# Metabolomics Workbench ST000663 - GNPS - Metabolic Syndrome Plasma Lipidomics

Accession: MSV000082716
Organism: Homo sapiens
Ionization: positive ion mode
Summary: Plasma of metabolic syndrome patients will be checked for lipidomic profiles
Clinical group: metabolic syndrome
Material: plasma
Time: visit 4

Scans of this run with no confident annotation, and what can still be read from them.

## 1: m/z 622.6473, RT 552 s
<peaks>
#1 [254.2830, 3.1] <C17H36N+>
#2 [268.2981, 27.0]
#3 [269.1293, 1.1]
#4 [286.3006, 1.6]
#5 [286.3166, 0.6]
#6 [340.3630, 1.0]
#7 [354.3743, 11.3] <C23H48NO+>
#8 [368.3690, 0.7]
#9 [368.3961, 0.7]
#10 [604.6431, 32.8] <C41H82NO+ (H2O lost)>
#11 [620.6658, 1.7]
#12 [622.6463, 100.0] <C41H84NO2+ (precursor)>
</peaks>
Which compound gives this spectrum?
Best ion formula, uncertain: C41H84NO2+. A better scan would help confirm this.

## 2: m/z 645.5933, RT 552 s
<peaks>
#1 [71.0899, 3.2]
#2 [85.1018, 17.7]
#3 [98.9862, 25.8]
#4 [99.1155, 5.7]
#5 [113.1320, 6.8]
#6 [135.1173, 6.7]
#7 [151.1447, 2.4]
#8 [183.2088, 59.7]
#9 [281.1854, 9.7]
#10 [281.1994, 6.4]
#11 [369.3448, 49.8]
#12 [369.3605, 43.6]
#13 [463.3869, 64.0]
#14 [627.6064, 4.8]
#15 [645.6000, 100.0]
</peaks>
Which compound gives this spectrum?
Ion formula C39H82O4P+; adduct and structure open. A better scan would help confirm this.

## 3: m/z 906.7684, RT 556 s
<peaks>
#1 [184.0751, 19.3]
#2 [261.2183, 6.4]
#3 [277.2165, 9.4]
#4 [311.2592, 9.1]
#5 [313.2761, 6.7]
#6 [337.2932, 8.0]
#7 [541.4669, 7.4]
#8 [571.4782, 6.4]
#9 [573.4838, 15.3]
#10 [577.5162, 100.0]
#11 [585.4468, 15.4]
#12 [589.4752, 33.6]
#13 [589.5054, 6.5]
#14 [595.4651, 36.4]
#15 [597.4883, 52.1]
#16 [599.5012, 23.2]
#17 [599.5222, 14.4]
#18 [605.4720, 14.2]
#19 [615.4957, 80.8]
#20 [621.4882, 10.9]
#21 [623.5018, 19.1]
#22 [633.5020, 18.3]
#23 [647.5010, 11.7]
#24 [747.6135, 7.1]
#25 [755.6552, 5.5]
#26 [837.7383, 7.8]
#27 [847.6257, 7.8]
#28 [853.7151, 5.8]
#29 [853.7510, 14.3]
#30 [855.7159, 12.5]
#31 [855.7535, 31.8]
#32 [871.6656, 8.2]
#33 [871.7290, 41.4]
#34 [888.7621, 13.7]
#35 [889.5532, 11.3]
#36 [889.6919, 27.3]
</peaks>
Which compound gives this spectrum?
Best ion formula, uncertain: C55H104NO8+. A better scan would help confirm this.

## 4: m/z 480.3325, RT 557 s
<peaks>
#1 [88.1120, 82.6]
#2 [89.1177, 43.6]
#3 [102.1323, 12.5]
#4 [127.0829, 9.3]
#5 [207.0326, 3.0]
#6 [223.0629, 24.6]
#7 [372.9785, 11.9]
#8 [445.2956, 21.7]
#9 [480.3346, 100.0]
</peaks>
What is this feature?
Neutral losses: H2O + NH3 to 445.2956. By mass alone: 88.1120 C5H14N+.

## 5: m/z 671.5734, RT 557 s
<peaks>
#1 [95.0878, 1.2]
#2 [135.1208, 2.3]
#3 [147.1178, 3.5] <C11H15+>
#4 [149.1329, 2.7] <C11H17+>
#5 [161.1306, 3.6]
#6 [165.1621, 0.8]
#7 [175.1494, 3.3] <C13H19+>
#8 [177.1649, 0.8]
#9 [187.1470, 3.0] <C14H19+>
#10 [189.1646, 1.2]
#11 [203.1832, 2.4]
#12 [205.1959, 1.2]
#13 [207.1403, 0.9]
#14 [215.1771, 1.8]
#15 [217.1962, 0.9]
#16 [229.1994, 1.4]
#17 [243.2118, 3.9] <C18H27+>
#18 [257.2254, 2.0]
#19 [259.2462, 1.0]
#20 [273.2601, 4.2]
#21 [284.2367, 0.7]
#22 [285.2462, 5.2]
#23 [303.2446, 12.4]
#24 [341.3060, 2.3]
#25 [367.3274, 4.0]
#26 [367.3482, 3.0]
#27 [369.3501, 66.8] <C27H45+>
#28 [611.2240, 2.6]
#29 [636.5981, 13.7]
#30 [671.5792, 100.0] <C47H75O2+ (precursor)>
</peaks>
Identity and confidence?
Tentatively the lipid CE 20:5 (C47H74O2, [M+H]+).

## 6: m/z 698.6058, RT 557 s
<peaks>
#1 [88.1158, 1.2]
#2 [135.1144, 3.1]
#3 [137.1302, 2.1]
#4 [147.1101, 1.6]
#5 [147.1223, 2.4]
#6 [147.1375, 1.6]
#7 [149.1378, 2.7]
#8 [161.1327, 5.7] <C12H17+>
#9 [175.1516, 1.2]
#10 [215.1740, 5.8]
#11 [233.2321, 3.3]
#12 [235.2485, 2.0]
#13 [247.2326, 1.4]
#14 [273.2615, 2.9]
#15 [287.2713, 4.5]
#16 [308.1848, 1.2]
#17 [367.3341, 9.1] <C27H43+>
#18 [369.3494, 100.0] <C27H45+>
#19 [370.3422, 2.5]
#20 [370.3627, 6.7]
#21 [371.3576, 9.2]
#22 [439.3665, 2.8]
#23 [481.4193, 3.8]
#24 [509.4612, 3.0]
#25 [580.5118, 4.2] <C39H66NO2+>
#26 [645.5431, 4.5]
#27 [647.5635, 4.5]
#28 [647.5976, 5.6]
#29 [663.5640, 2.3]
#30 [681.5344, 2.3]
</peaks>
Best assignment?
Likely formula C45H76O4 ([M+NH4]+, ion C45H80NO4+).

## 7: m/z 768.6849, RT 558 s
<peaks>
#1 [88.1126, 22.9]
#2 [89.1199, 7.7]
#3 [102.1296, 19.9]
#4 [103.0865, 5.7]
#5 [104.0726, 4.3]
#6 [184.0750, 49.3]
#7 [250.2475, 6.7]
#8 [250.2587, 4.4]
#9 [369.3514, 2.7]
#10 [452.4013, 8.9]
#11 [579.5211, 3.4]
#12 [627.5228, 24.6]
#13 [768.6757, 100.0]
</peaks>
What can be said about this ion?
By mass alone: 103.0865 C4H11N2O+, 88.1126 C5H14N+.

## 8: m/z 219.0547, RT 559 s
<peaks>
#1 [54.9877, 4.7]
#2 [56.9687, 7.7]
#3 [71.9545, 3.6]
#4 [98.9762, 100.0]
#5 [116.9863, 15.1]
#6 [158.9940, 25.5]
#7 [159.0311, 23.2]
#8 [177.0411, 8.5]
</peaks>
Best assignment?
Likely metal adduct ion.

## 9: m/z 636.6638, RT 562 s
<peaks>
#1 [268.2996, 23.3] <C18H38N+>
#2 [286.3098, 3.7] <C18H40NO+>
#3 [296.3347, 1.3]
#4 [339.2806, 0.5]
#5 [368.3875, 11.0] <C24H50NO+>
#6 [556.4498, 2.0]
#7 [618.6502, 30.4]
#8 [636.6627, 100.0] <C42H86NO2+ (precursor)>
</peaks>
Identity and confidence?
Ion formula C42H86NO2+; adduct and structure open.

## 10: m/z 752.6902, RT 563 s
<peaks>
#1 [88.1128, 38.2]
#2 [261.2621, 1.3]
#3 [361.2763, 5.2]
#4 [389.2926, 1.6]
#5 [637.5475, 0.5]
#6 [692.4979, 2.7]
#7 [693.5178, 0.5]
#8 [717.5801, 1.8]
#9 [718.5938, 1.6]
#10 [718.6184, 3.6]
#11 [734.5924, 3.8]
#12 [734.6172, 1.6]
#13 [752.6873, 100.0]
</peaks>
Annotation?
By mass alone: 88.1128 C5H14N+. Tentative formulas, best first: C50H90NO3+ (score 0.42, explains 48%).

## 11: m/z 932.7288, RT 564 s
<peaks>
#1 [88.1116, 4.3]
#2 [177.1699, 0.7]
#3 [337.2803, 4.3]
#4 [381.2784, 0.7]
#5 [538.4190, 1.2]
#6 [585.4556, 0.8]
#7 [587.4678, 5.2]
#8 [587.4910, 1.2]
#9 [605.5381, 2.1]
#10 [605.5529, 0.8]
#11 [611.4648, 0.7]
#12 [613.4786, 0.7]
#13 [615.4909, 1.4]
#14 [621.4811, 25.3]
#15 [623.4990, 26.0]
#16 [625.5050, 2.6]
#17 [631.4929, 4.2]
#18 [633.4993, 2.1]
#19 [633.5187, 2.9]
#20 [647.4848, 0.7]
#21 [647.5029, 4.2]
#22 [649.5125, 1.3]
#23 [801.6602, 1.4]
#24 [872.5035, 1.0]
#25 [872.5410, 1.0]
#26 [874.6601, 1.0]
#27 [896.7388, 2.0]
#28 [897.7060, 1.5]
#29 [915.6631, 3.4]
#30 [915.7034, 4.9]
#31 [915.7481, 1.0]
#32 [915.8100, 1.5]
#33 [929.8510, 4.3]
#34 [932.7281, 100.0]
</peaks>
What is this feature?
Neutral losses: NH3 to 915.7034. By mass alone: 88.1116 C5H14N+.

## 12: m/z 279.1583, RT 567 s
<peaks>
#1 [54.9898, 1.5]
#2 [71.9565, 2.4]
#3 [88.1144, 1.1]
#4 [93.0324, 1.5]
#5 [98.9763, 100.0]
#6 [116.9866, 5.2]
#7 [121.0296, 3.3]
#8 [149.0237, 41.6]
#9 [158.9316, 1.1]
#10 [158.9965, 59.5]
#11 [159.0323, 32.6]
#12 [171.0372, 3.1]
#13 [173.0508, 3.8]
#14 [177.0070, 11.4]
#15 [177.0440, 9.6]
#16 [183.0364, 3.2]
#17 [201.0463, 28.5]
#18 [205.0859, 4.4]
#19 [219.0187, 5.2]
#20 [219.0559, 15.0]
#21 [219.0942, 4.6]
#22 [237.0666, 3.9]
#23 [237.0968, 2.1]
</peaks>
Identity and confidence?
Reads as calcium adduct ion (CaC10H27N2O4+).

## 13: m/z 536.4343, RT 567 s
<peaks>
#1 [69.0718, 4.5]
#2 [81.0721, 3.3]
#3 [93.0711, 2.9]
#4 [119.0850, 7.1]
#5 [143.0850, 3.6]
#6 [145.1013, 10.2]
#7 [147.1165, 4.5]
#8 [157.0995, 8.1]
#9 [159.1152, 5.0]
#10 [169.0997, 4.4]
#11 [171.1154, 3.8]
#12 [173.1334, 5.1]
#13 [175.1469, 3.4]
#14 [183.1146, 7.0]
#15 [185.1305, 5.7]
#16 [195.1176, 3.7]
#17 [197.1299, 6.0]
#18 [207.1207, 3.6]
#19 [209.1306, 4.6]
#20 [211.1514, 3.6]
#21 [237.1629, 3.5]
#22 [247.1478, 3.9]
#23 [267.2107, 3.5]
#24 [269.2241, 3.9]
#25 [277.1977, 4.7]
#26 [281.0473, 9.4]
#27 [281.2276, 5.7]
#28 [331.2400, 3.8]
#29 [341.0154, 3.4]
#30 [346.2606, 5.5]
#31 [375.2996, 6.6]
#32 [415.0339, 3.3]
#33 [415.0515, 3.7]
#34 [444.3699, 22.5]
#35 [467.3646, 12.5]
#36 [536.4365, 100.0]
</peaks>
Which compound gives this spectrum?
By mass alone: 173.1334 C13H17+, 147.1165 C11H15+, 145.1013 C11H13+, 119.0850 C9H11+, 93.0711 C7H9+.

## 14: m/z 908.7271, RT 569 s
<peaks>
#1 [88.1115, 1.0]
#2 [184.0724, 1.5]
#3 [311.2658, 3.0]
#4 [337.2764, 1.6]
#5 [339.3102, 1.0]
#6 [573.4843, 2.8] <C37H65O4+>
#7 [577.5207, 0.8]
#8 [579.5356, 1.9] <C37H71O4+>
#9 [587.4438, 0.8]
#10 [587.4561, 1.1]
#11 [587.4700, 0.8]
#12 [597.4866, 34.0] <C39H65O4+>
#13 [599.5023, 26.0] <C39H67O4+>
#14 [601.5122, 7.3]
#15 [601.5328, 4.8] <C43H69O+>
#16 [609.4588, 0.8]
#17 [611.4538, 1.7]
#18 [613.4728, 1.5]
#19 [617.5099, 1.1]
#20 [617.5349, 1.1]
#21 [621.4750, 1.5] <C37H65O7+>
#22 [621.5019, 2.3]
#23 [623.4976, 2.8]
#24 [623.5253, 1.0]
#25 [625.5176, 2.1] <C41H69O4+>
#26 [637.4940, 0.9]
#27 [649.5259, 2.6]
#28 [761.5404, 0.8]
#29 [783.3313, 1.5]
#30 [864.4745, 0.8]
#31 [873.6746, 2.0]
#32 [873.7527, 0.8]
#33 [891.4654, 1.4]
#34 [891.7015, 14.6] <C57H95O7+ (NH3 lost)>
#35 [905.7628, 1.4]
#36 [908.7324, 100.0] <C57H98NO7+ (precursor)>
</peaks>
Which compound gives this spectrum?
Likely formula C57H94O7 ([M+NH4]+, ion C57H98NO7+). Likely class: Glycerolipids.

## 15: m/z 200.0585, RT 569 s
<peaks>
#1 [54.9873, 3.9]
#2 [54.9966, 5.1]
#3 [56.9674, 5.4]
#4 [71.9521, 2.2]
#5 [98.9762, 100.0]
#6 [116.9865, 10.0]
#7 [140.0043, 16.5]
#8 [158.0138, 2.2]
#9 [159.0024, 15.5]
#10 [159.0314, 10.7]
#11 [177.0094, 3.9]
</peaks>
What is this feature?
Reads as calcium adduct ion (CaC7H14NO3+).

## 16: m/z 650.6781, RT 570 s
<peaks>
#1 [88.1124, 0.6]
#2 [102.1294, 0.7]
#3 [184.0710, 2.2]
#4 [258.2711, 0.7]
#5 [264.2677, 3.1] <C18H34N+>
#6 [268.3002, 3.3] <C18H38N+>
#7 [282.3142, 12.7] <C19H40N+>
#8 [296.3273, 3.3]
#9 [300.3150, 0.7]
#10 [300.3255, 3.6] <C19H42NO+>
#11 [354.3716, 2.4] <C23H48NO+>
#12 [368.3819, 6.8]
#13 [368.3992, 2.6]
#14 [382.4082, 4.4]
#15 [553.4182, 1.0]
#16 [562.3920, 4.6]
#17 [563.3943, 4.4]
#18 [570.4465, 2.3]
#19 [570.4617, 1.5]
#20 [593.0790, 2.1]
#21 [632.5922, 2.7]
#22 [632.6681, 36.7] <C43H86NO+ (H2O lost)>
#23 [633.6284, 1.6]
#24 [650.6773, 100.0] <C43H88NO2+ (precursor)>
</peaks>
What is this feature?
Best ion formula, uncertain: C43H88NO2+. A better scan would help confirm this.
